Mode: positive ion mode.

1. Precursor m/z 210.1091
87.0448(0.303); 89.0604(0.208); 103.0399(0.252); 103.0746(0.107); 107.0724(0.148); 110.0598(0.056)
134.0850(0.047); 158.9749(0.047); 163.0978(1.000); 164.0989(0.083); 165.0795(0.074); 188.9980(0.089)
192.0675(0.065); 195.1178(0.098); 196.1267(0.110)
Best ion formula, uncertain: C9H17NNaO3+. This ion alone may not settle the call. Observed at 0.8 min.

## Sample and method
Organism: Homo sapiens
Instrument: maXis
Study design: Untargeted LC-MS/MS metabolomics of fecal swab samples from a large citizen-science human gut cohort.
Clinical group: unhealthy (not otherwise specified)
Material: feces
Extract: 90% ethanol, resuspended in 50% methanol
Data set: AmericanGut3K dataset
